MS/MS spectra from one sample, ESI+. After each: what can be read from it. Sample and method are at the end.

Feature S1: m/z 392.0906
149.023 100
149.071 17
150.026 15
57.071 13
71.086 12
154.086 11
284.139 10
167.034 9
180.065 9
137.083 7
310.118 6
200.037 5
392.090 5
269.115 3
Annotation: Ranked ion formulas (unconfirmed): C17H18N3O6S+, score 0.70. The first would be C17H17N3O6S as [M+H]+. Assuming C17H18N3O6S+: peaks explained: 310.118 C17H16N3O3+, 284.139 C16H18N3O2+, 200.037 C8H10NO3S+, 180.065 C9H10NO3+, 167.034 C8H7O4+, 154.086 C8H12NO2+, 149.071 C8H9N2O+, 149.023 C8H5O3+, 71.086 C5H11+, 57.071 C4H9+. RT 167 s.

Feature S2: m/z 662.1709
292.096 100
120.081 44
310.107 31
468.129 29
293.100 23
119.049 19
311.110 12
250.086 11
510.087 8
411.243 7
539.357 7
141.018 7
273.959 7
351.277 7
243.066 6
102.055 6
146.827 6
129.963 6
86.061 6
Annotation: By mass alone: 120.081 C8H10N+, 102.055 C4H8NO2+. Commonly read as 120.081 (phenylalanine immonium), though other structures fit. RT 178 s.

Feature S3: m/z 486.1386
310.107 100 C18H16NO4+ (loss of C6H8O6)
292.096 63 C18H14NO3+ (loss of C6H10O7)
311.110 22
119.049 18 C8H7O+
486.138 16 precursor
250.086 16 C16H12NO2+
293.100 14
103.054 5 C8H7+
222.091 4 C15H12NO+
Annotation: [M+H]+ of C24H23NO10; a weak lead is O=C(CCc1nc(-c2ccc(O)cc2)c(-c2ccccc2)o1)OC1OC(C(=O)O)C(O)C(O)C1O or something close to it. Estimated probability 0.51. RT 187 s.
Chance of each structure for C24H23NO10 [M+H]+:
  O=C(CCc1nc(-c2ccc(O)cc2)c(-c2ccccc2)o1)OC1OC(C(=O)O)C(O)C(O)C1O (36%)
  O=C(O)CCc1nc(-c2ccc(OC3OC(C(=O)O)C(O)C(O)C3O)cc2)c(-c2ccccc2)o1 (14%)
  other (50%)

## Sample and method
Organism or sample type: Homo sapiens
MS platform: Q Exactive
Sample metadata: material: blood plasma
Study: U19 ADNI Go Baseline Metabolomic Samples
